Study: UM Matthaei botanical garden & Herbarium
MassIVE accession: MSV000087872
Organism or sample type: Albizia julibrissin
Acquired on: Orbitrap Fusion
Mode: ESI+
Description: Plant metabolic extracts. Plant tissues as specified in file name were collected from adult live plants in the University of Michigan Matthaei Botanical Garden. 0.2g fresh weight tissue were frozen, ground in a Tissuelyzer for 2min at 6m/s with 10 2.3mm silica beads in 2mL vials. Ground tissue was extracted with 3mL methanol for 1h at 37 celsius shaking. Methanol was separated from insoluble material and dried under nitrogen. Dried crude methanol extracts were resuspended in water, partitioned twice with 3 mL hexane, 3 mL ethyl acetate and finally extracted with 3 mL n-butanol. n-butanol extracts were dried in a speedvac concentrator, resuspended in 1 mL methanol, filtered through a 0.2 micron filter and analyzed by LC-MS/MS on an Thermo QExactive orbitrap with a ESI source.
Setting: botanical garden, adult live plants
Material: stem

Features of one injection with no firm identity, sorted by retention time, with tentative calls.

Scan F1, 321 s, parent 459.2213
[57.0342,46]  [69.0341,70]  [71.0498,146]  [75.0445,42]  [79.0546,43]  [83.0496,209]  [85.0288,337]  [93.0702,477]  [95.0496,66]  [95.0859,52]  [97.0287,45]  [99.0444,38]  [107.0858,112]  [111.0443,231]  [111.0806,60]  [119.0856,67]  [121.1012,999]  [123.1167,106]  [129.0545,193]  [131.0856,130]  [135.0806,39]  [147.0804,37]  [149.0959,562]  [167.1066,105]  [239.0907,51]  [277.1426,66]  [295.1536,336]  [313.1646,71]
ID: Tentative formulas, best first: C22H35O10+ (score 0.54, explains 100%). The first would be C22H34O10 as [M+H]+. Under C22H35O10+: peaks explained: 313.1646 C16H25O6+, 295.1536 C16H23O5+, 277.1426 C16H21O4+, 239.0907 C12H15O5+, 167.1066 C10H15O2+, 149.0959 C10H13O+, 131.0856 C10H11+, 129.0545 C6H9O3+, 123.1167 C9H15+, 121.1012 C9H13+, 119.0856 C9H11+, 111.0806 C7H11O+, 111.0443 C6H7O2+, 107.0858 C8H11+, 97.0287 C5H5O2+, 95.0859 C7H11+, 95.0496 C6H7O+, 93.0702 C7H9+, 85.0288 C4H5O2+, 83.0496 C5H7O+, 79.0546 C6H7+, 75.0445 C3H7O2+, 71.0498 C4H7O+, 69.0341 C4H5O+, 57.0342 C3H5O+. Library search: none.

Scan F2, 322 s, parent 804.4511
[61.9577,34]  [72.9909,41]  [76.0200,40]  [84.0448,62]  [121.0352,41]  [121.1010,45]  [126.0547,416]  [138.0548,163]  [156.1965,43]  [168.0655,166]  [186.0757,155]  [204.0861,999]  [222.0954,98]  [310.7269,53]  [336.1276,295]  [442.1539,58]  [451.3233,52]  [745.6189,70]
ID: By mass alone: 168.0655 C8H10NO3+, 138.0548 C7H8NO2+, 84.0448 C4H6NO+. No confident formula. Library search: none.

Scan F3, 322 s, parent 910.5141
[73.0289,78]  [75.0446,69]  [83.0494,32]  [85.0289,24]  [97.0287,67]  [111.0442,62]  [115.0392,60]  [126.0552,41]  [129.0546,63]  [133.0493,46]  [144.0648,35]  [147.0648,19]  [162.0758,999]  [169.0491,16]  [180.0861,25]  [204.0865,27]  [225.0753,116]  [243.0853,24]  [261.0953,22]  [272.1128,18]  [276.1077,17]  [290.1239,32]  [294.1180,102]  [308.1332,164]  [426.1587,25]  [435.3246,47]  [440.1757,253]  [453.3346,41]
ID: Ion formula probably C47H76NO16+.
Annotated peaks: 453.3346 C30H45O3+; 440.1757 C17H30NO12+; 435.3246 C30H43O2+; 308.1332 C12H22NO8+; 294.1180 C11H20NO8+; 225.0753 C11H13O5+; 162.0758 C6H12NO4+; 133.0493 C5H9O4+; 129.0546 C6H9O3+; 115.0392 C5H7O3+; 111.0442 C6H7O2+; 97.0287 C5H5O2+; 75.0446 C3H7O2+; 73.0289 C3H5O2+

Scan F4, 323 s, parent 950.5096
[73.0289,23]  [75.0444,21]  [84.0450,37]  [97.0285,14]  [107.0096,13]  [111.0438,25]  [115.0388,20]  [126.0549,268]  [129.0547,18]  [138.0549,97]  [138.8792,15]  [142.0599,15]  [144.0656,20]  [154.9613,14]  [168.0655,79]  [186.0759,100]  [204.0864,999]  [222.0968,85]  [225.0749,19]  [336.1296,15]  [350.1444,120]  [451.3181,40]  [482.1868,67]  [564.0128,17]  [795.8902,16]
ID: Ion formula probably C49H76NO17+.
Annotated peaks: 482.1868 C19H32NO13+; 350.1444 C14H24NO9+; 222.0968 C8H16NO6+; 204.0864 C8H14NO5+; 186.0759 C8H12NO4+; 168.0655 C8H10NO3+; 138.0549 C7H8NO2+; 126.0549 C6H8NO2+

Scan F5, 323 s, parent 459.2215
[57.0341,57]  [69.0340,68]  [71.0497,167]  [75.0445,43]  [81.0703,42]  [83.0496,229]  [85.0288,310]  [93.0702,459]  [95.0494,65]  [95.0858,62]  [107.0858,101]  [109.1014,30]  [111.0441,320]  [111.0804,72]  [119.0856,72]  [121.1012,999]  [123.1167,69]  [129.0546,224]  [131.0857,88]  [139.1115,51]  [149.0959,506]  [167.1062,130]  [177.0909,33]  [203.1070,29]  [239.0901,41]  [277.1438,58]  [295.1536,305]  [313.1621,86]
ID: Tentative formulas, best first: C22H35O10+ (score 0.79, explains 97%). The first would be C22H34O10 as [M+H]+. Under C22H35O10+: main product ions: 295.1536 C16H23O5+, 277.1438 C16H21O4+, 239.0901 C12H15O5+, 167.1062 C10H15O2+, 149.0959 C10H13O+, 139.1115 C9H15O+, 131.0857 C10H11+, 129.0546 C6H9O3+, 123.1167 C9H15+, 121.1012 C9H13+, 119.0856 C9H11+, 111.0804 C7H11O+, 111.0441 C6H7O2+, 107.0858 C8H11+, 95.0858 C7H11+, 95.0494 C6H7O+, 93.0702 C7H9+, 85.0288 C4H5O2+, 83.0496 C5H7O+, 81.0703 C6H9+, 75.0445 C3H7O2+, 71.0497 C4H7O+, 69.0340 C4H5O+, 57.0341 C3H5O+. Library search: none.

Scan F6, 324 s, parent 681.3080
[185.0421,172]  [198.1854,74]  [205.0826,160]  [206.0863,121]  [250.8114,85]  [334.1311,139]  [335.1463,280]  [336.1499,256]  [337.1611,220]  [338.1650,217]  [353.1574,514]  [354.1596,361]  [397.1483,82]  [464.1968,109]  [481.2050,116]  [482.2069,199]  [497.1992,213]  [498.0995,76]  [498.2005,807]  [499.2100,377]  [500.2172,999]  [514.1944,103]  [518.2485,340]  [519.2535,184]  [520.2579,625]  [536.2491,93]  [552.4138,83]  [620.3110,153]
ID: Ion formula probably C32H50NaO14+. This scan alone may not settle the call.
Annotated peaks: 519.2535 C26H40NaO9+; 518.2485 C26H39NaO9+•; 337.1611 C16H26NaO6+; 336.1499 C25H20O+•; 335.1463 C16H24NaO6+; 205.0826 C10H14NaO3+; 185.0421 C6H10NaO5+

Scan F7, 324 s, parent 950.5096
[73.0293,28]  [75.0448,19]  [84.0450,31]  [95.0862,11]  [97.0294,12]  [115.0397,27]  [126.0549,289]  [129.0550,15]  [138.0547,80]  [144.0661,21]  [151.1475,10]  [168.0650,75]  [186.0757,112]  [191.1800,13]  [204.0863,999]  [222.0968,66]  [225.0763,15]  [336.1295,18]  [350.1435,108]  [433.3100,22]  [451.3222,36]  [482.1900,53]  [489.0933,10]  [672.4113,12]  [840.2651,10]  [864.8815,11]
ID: Ion formula probably C49H76NO17+.
Annotated peaks: 482.1900 C37H24N+; 350.1435 C14H24NO9+; 222.0968 C8H16NO6+; 204.0863 C8H14NO5+; 186.0757 C8H12NO4+; 168.0650 C8H10NO3+; 138.0547 C7H8NO2+; 126.0549 C6H8NO2+

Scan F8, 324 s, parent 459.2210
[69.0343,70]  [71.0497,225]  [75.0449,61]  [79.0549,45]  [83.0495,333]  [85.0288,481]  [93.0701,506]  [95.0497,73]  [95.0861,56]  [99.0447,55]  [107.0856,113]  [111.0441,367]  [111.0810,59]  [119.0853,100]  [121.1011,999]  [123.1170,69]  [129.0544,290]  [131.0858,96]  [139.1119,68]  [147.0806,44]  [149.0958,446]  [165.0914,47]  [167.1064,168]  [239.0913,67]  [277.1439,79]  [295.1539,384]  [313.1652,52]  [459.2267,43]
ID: By mass alone: 139.1119 C9H15O+, 131.0858 C10H11+, 129.0544 C6H9O3+, 123.1170 C9H15+, 121.1011 C9H13+, 119.0853 C9H11+, 111.0810 C7H11O+, 111.0441 C6H7O2+, 107.0856 C8H11+, 99.0447 C5H7O2+, 95.0861 C7H11+, 95.0497 C6H7O+, 93.0701 C7H9+, 85.0288 C4H5O2+, 83.0495 C5H7O+, 71.0497 C4H7O+. Tentative formulas, best first: C22H35O10+ (score 0.40, explains 94%). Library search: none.

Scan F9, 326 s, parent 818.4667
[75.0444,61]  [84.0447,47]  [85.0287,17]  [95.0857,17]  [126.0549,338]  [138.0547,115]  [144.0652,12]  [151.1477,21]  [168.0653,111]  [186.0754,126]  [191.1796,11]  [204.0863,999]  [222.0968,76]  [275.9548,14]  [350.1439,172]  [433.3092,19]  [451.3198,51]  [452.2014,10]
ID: Ion formula probably C44H68NO13+. This ion alone may not settle the call.
Annotated peaks: 451.3198 C30H43O3+; 350.1439 C14H24NO9+; 222.0968 C8H16NO6+; 204.0863 C8H14NO5+; 186.0754 C8H12NO4+; 168.0653 C8H10NO3+; 138.0547 C7H8NO2+; 126.0549 C6H8NO2+; 84.0447 C4H6NO+; 75.0444 C3H7O2+

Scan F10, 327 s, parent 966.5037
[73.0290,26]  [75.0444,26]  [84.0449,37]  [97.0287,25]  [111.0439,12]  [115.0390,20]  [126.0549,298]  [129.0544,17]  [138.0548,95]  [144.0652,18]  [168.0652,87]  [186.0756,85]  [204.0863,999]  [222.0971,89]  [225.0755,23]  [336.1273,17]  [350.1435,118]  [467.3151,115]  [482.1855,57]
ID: By mass alone: 138.0548 C7H8NO2+, 126.0549 C6H8NO2+. No confident formula. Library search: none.

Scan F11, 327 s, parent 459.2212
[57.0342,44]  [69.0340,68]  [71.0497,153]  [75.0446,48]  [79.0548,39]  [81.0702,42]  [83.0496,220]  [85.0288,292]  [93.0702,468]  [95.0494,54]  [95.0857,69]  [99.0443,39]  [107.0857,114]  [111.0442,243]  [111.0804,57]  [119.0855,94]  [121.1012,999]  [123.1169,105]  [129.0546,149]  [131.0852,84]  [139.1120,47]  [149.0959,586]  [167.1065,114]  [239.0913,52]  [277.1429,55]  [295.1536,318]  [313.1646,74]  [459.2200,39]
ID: Tentative formulas, best first: C22H35O10+ (score 0.50, explains 100%). The first would be C22H34O10 as [M+H]+. Under C22H35O10+: assigned ions: 313.1646 C16H25O6+, 295.1536 C16H23O5+, 277.1429 C16H21O4+, 239.0913 C12H15O5+, 167.1065 C10H15O2+, 149.0959 C10H13O+, 139.1120 C9H15O+, 131.0852 C10H11+, 129.0546 C6H9O3+, 123.1169 C9H15+, 121.1012 C9H13+, 119.0855 C9H11+, 111.0804 C7H11O+, 111.0442 C6H7O2+, 107.0857 C8H11+, 95.0857 C7H11+, 95.0494 C6H7O+, 93.0702 C7H9+, 85.0288 C4H5O2+, 83.0496 C5H7O+, 81.0702 C6H9+, 75.0446 C3H7O2+, 71.0497 C4H7O+, 69.0340 C4H5O+, 57.0342 C3H5O+. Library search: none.

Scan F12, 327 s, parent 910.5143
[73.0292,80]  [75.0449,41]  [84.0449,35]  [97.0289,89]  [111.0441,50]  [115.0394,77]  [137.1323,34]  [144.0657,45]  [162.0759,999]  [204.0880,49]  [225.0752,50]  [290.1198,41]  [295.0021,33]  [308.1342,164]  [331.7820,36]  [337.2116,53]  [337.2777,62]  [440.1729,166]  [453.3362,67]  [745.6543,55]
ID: Ion formula probably C47H76NO16+.
Annotated peaks: 453.3362 C30H45O3+; 308.1342 C12H22NO8+; 225.0752 C11H13O5+; 162.0759 C6H12NO4+; 115.0394 C5H7O3+; 111.0441 C6H7O2+; 97.0289 C5H5O2+; 75.0449 C3H7O2+; 73.0292 C3H5O2+

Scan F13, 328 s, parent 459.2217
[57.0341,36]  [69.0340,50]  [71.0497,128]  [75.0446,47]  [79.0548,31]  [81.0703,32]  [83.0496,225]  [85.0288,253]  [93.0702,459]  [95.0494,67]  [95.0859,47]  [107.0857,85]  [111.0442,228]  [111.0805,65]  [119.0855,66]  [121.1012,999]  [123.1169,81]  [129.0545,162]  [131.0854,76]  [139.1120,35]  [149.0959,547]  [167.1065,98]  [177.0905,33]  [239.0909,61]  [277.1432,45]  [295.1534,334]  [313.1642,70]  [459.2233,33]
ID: Ion formula probably C22H35O10+. This ion alone may not settle the call.
Annotated peaks: 459.2233 C22H35O10+ (precursor); 313.1642 C16H25O6+; 295.1534 C16H23O5+; 277.1432 C16H21O4+; 239.0909 C12H15O5+; 167.1065 C10H15O2+; 149.0959 C10H13O+; 131.0854 C10H11+; 129.0545 C6H9O3+; 123.1169 C9H15+; 121.1012 C9H13+; 119.0855 C9H11+; 111.0805 C7H11O+; 111.0442 C6H7O2+; 107.0857 C8H11+; 95.0859 C7H11+; 95.0494 C6H7O+; 93.0702 C7H9+; 85.0288 C4H5O2+; 83.0496 C5H7O+; 75.0446 C3H7O2+; 71.0497 C4H7O+; 69.0340 C4H5O+

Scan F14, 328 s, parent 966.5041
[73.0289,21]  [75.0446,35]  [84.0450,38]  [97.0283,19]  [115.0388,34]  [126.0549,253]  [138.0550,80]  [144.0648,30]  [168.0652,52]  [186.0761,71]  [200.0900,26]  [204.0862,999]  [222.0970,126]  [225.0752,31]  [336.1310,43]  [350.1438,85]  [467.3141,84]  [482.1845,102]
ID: Ion formula probably C49H76NO18+. This ion alone may not settle the call.
Annotated peaks: 482.1845 C19H32NO13+; 467.3141 C30H43O4+; 350.1438 C14H24NO9+; 222.0970 C8H16NO6+; 204.0862 C8H14NO5+; 186.0761 C8H12NO4+; 168.0652 C8H10NO3+; 138.0550 C7H8NO2+; 126.0549 C6H8NO2+

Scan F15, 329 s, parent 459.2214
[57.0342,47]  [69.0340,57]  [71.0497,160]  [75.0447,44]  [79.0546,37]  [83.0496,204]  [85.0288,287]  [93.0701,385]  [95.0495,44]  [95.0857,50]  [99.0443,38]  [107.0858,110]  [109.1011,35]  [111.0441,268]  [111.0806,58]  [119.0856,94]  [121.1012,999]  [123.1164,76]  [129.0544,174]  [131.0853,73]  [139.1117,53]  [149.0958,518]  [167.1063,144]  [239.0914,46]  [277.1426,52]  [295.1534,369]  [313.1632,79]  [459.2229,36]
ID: Tentative formulas, best first: C22H35O10+ (score 0.77, explains 100%). The first would be C22H34O10 as [M+H]+. Under C22H35O10+: peaks explained: 313.1632 C16H25O6+, 295.1534 C16H23O5+, 277.1426 C16H21O4+, 239.0914 C12H15O5+, 167.1063 C10H15O2+, 149.0958 C10H13O+, 139.1117 C9H15O+, 131.0853 C10H11+, 129.0544 C6H9O3+, 123.1164 C9H15+, 121.1012 C9H13+, 119.0856 C9H11+, 111.0806 C7H11O+, 111.0441 C6H7O2+, 107.0858 C8H11+, 95.0857 C7H11+, 95.0495 C6H7O+, 93.0701 C7H9+, 85.0288 C4H5O2+, 83.0496 C5H7O+, 75.0447 C3H7O2+, 71.0497 C4H7O+, 69.0340 C4H5O+, 57.0342 C3H5O+. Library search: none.

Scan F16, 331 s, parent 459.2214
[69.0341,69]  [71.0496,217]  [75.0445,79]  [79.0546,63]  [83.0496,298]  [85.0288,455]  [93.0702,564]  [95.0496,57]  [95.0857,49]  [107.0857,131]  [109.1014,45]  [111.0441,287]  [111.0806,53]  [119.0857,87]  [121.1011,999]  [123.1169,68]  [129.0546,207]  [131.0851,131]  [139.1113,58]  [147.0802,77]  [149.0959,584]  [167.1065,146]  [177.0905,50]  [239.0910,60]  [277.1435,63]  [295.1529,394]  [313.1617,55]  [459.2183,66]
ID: Tentative formulas, best first: C22H35O10+ (score 0.54, explains 100%). The first would be C22H34O10 as [M+H]+. Under C22H35O10+: fragment formulas: 295.1529 C16H23O5+, 277.1435 C16H21O4+, 239.0910 C12H15O5+, 177.0905 C11H13O2+, 167.1065 C10H15O2+, 149.0959 C10H13O+, 147.0802 C10H11O+, 139.1113 C9H15O+, 131.0851 C10H11+, 129.0546 C6H9O3+, 123.1169 C9H15+, 121.1011 C9H13+, 119.0857 C9H11+, 111.0806 C7H11O+, 111.0441 C6H7O2+, 109.1014 C8H13+, 107.0857 C8H11+, 95.0857 C7H11+, 95.0496 C6H7O+, 93.0702 C7H9+, 85.0288 C4H5O2+, 83.0496 C5H7O+, 79.0546 C6H7+, 75.0445 C3H7O2+, 71.0496 C4H7O+, 69.0341 C4H5O+. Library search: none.

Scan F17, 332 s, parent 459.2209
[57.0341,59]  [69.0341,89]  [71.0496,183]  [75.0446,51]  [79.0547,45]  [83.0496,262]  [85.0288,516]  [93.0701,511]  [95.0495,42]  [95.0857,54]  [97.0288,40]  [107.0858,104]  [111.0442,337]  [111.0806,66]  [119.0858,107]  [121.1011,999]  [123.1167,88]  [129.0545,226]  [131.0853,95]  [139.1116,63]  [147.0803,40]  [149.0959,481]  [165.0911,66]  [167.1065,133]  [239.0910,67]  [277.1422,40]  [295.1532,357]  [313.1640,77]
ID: Ion formula probably C22H35O10+. This ion alone may not settle the call.
Annotated peaks: 313.1640 C16H25O6+; 295.1532 C16H23O5+; 239.0910 C12H15O5+; 167.1065 C10H15O2+; 165.0911 C10H13O2+; 149.0959 C10H13O+; 147.0803 C10H11O+; 139.1116 C9H15O+; 131.0853 C10H11+; 129.0545 C6H9O3+; 123.1167 C9H15+; 121.1011 C9H13+; 119.0858 C9H11+; 111.0806 C7H11O+; 111.0442 C6H7O2+; 107.0858 C8H11+; 97.0288 C5H5O2+; 95.0857 C7H11+; 95.0495 C6H7O+; 93.0701 C7H9+; 85.0288 C4H5O2+; 83.0496 C5H7O+; 79.0547 C6H7+; 75.0446 C3H7O2+; 71.0496 C4H7O+; 69.0341 C4H5O+; 57.0341 C3H5O+

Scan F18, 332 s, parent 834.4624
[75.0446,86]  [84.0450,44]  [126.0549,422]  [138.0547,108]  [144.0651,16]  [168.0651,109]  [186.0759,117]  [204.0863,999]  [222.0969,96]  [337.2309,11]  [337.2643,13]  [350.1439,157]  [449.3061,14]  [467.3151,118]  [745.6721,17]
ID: Ion formula probably C44H68NO14+.
Annotated peaks: 467.3151 C30H43O4+; 350.1439 C14H24NO9+; 222.0969 C8H16NO6+; 204.0863 C8H14NO5+; 186.0759 C8H12NO4+; 168.0651 C8H10NO3+; 138.0547 C7H8NO2+; 126.0549 C6H8NO2+; 84.0450 C4H6NO+; 75.0446 C3H7O2+

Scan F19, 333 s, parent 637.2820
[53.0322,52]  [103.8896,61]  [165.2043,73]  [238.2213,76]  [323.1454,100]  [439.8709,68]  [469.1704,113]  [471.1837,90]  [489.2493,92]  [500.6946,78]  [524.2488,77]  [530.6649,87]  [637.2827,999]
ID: Composition C30H46NaO13+; not identified further. This scan alone may not settle the call.
